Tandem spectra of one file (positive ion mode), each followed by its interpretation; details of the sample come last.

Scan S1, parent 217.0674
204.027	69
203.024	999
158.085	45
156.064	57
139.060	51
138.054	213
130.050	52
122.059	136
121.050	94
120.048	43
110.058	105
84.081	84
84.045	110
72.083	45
Low-mass fragments fit 121.050 C5H5N4+. Retention time: 0.3 min.

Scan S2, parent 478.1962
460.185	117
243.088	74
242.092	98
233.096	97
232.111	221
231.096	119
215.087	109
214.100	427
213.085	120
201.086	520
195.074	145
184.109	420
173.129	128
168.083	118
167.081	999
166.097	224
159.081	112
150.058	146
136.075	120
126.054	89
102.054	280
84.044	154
Losses from the precursor: H2O to 460.185. Low-mass fragments fit 166.097 C8H12N3O+, 126.054 C6H8NO2+, 84.044 C4H6NO+. Retention time: 0.7 min.

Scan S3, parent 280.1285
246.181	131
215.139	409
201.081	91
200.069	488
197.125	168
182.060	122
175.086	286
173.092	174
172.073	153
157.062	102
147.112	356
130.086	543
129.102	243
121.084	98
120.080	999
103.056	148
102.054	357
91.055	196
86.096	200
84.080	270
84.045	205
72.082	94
Fragments: 200.069 C12H10NO2+, 130.086 C6H12NO2+, 102.054 C4H8NO2+. Likely asparaginyl-phenylalanine, NC(=O)CC(N)C(=O)NC(Cc1ccccc1)C(=O)O or a close isomer (C13H17N3O4, [M+H]+). Likely class: Carboxylic acids and derivatives. Confidence 0.76. Retention time: 0.9 min.
Chance of each structure for C13H17N3O4 [M+H]+: 0.24 asparaginyl-phenylalanine, NC(=O)CC(N)C(=O)NC(Cc1ccccc1)C(=O)O | 0.06 NC(=O)C(Cc1ccccc1)NC(=O)C(N)CC(=O)O | 0.70 none of these

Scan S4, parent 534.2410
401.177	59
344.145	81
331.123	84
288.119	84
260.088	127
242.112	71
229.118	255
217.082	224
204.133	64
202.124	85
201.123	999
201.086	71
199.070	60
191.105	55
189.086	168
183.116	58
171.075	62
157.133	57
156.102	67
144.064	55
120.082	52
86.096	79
Low-mass fragments fit 157.133 C8H17N2O+, 86.096 C5H12N+. Retention time: 0.9 min.

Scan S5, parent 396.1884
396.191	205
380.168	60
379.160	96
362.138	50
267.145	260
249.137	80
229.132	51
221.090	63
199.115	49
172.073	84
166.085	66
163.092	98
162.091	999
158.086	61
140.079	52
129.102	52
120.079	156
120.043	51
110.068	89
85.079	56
Losses from the precursor: C5H7NO3 to 267.145. Low-mass fragments fit 129.102 C6H13N2O+. Formula candidates: C20H27N3NaO4+, score 0.15. Retention time: 1.1 min.

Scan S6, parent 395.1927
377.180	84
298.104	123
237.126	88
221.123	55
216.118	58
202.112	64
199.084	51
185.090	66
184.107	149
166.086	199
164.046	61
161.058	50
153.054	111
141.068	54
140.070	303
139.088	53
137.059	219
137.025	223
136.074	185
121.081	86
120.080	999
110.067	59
Low-mass fragments fit 153.054 C8H9O3+. Formula candidates: C18H27N4O6+, score 0.32. Retention time: 1.4 min.

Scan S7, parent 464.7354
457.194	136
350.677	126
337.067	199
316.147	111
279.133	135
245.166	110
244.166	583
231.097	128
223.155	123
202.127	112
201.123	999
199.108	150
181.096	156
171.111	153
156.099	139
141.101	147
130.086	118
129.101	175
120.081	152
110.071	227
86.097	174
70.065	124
Low-mass fragments fit 70.065 C4H8N+. Retention time: 2.6 min.

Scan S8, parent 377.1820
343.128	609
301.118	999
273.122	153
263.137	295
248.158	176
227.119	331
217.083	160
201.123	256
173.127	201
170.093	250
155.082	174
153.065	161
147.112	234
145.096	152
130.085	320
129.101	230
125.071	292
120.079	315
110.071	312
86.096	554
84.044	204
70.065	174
Tentatively Asn-Pro-Phe, NC(=O)CC(N)C(=O)N1CCCC1C(=O)NC(Cc1ccccc1)C(=O)O or a related isomer (C18H24N4O5, [M+H]+). Confidence 0.64. Retention time: 2.6 min.
Chance of each structure for C18H24N4O5 [M+H]+: 0.64 Asn-Pro-Phe, NC(=O)CC(N)C(=O)N1CCCC1C(=O)NC(Cc1ccccc1)C(=O)O | 0.36 none of these

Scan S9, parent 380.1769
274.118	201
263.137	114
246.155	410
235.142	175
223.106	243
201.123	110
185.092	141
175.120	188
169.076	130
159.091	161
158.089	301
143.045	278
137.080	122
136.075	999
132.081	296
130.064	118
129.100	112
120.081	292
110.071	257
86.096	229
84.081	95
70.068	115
Low-mass fragments fit 143.045 C5H7N2O3+, 132.081 C9H10N+, 110.071 C5H8N3+. Retention time: 2.7 min.

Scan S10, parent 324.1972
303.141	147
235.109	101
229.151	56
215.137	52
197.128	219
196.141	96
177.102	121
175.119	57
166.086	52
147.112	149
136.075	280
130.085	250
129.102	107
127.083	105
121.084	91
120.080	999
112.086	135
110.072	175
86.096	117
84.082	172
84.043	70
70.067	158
Low-mass fragments fit 112.086 C5H10N3+, 86.096 C5H12N+. Formula candidates: C21H26NO2+, score 0.36. Retention time: 2.7 min.

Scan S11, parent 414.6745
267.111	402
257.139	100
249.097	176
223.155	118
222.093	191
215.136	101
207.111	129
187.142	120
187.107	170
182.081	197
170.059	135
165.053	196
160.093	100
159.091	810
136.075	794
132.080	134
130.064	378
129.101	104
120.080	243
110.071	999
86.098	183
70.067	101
Low-mass fragments fit 159.091 C10H11N2+, 136.075 C8H10NO+, 110.071 C5H8N3+. Retention time: 2.9 min.

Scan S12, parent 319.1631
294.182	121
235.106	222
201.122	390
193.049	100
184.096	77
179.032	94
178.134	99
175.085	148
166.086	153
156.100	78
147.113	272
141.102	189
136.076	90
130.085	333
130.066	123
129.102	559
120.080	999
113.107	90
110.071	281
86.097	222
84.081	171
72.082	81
Low-mass fragments fit 141.102 C7H13N2O+, 129.102 C6H13N2O+, 110.071 C5H8N3+. Retention time: 2.9 min.

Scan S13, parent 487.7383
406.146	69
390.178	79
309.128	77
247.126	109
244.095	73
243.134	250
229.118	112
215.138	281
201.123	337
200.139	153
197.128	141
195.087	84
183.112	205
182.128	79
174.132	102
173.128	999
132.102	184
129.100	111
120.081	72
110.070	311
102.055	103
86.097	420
Low-mass fragments fit 173.128 C8H17N2O2+, 110.070 C5H8N3+, 86.097 C5H12N+. Retention time: 2.9 min.

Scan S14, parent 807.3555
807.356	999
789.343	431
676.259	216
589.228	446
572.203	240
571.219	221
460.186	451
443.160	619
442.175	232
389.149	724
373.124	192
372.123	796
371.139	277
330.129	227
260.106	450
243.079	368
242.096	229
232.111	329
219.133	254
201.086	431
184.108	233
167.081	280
Losses from the precursor: H2O to 789.343. Retention time: 2.9 min.

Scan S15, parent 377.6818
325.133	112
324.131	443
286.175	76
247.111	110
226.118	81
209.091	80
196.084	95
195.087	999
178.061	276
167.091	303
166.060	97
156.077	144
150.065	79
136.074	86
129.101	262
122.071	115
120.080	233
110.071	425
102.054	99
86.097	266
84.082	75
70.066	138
Low-mass fragments fit 110.071 C5H8N3+, 86.097 C5H12N+, 70.066 C4H8N+. Retention time: 3.0 min.

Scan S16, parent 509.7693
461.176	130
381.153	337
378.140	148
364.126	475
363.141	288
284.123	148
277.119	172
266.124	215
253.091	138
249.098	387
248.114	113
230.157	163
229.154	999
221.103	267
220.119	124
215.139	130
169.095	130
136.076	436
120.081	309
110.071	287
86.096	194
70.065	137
Low-mass fragments fit 136.076 C8H10NO+, 110.071 C5H8N3+, 86.096 C5H12N+. Retention time: 3.2 min.

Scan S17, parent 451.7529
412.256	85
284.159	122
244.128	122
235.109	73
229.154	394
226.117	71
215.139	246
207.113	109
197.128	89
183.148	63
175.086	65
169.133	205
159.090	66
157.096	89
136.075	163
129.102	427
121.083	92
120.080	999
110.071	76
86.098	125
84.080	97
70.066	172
Low-mass fragments fit 169.133 C9H17N2O+, 129.102 C6H13N2O+, 84.080 C5H10N+. Retention time: 3.2 min.

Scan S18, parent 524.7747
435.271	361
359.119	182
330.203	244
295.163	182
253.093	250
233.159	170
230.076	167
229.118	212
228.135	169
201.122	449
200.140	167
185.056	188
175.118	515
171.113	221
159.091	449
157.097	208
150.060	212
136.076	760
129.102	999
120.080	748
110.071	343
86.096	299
Low-mass fragments fit 159.091 C10H11N2+, 136.076 C8H10NO+, 129.102 C6H13N2O+. Retention time: 3.3 min.

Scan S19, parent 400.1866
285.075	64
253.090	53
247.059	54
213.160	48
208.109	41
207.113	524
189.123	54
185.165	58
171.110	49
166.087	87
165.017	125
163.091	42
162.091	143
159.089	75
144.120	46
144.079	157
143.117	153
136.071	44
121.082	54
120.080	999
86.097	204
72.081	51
Fragment formulas: 285.075 C16H13O5+, 207.113 C11H15N2O2+, 165.017 C8H5O4+, 162.091 C10H12NO+, 144.079 C10H10N+, 143.117 C7H15N2O+. Likely Phe-Ser-Phe, NC(Cc1ccccc1)C(=O)NC(CO)C(=O)NC(Cc1ccccc1)C(=O)O or a close isomer (C21H25N3O5, [M+H]+). Likely class: Polypeptides. Confidence 0.71. Retention time: 3.5 min.
Chance of each structure for C21H25N3O5 [M+H]+: 0.71 Phe-Ser-Phe, NC(Cc1ccccc1)C(=O)NC(CO)C(=O)NC(Cc1ccccc1)C(=O)O | 0.29 none of these

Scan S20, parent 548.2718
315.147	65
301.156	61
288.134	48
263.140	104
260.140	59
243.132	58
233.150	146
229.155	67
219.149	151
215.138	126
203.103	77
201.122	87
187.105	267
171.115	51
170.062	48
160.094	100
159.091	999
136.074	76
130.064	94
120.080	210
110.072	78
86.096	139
Fragments: 219.149 C13H19N2O+, 159.091 C10H11N2+. Ion C26H38N5O8+, likely [M+H]+ of C26H37N5O8; structure open. Likely class: Polypeptides. Confidence 0.87. Retention time: 3.5 min.

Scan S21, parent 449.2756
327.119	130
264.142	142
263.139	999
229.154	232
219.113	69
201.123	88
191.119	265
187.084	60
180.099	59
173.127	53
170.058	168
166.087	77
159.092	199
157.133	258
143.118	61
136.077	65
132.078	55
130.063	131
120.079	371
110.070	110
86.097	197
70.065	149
Ion C23H37N4O5+, likely [M+H]+ of C23H36N4O5; structure open. A better scan would help confirm this. Confidence 0.85. Retention time: 3.6 min.

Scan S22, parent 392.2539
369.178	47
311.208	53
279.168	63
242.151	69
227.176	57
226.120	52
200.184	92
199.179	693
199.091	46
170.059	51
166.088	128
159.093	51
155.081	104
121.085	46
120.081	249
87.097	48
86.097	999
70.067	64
Tentatively Leu-Ile-Phe, CCC(C)C(NC(=O)C(N)CC(C)C)C(=O)NC(Cc1ccccc1)C(=O)O or a related isomer (C21H33N3O4, [M+H]+). Likely class: Polypeptides. Confidence 0.52. Retention time: 3.7 min.
Chance of each structure for C21H33N3O4 [M+H]+: 0.14 Leu-Leu-Phe, CC(C)CC(N)C(=O)NC(CC(C)C)C(=O)NC(Cc1ccccc1)C(=O)O | 0.05 Ile-Leu-Phe, CCC(C)C(N)C(=O)NC(CC(C)C)C(=O)NC(Cc1ccccc1)C(=O)O | 0.04 Ile-Ile-Phe, CCC(C)C(N)C(=O)NC(C(=O)NC(Cc1ccccc1)C(=O)O)C(C)CC | 0.03 Leu-Ile-Phe, CCC(C)C(NC(=O)C(N)CC(C)C)C(=O)NC(Cc1ccccc1)C(=O)O | 0.74 none of these

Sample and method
Species: Mus musculus
Mass spectrometer: impact
Study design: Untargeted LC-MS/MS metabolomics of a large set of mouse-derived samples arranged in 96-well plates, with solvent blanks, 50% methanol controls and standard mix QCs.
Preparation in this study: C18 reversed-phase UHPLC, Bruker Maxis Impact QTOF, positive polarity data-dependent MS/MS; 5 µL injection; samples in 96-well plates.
Method: C18 RP-UHPLC, Bruker Maxis Impact, positive mode LC-MS/MS
Repository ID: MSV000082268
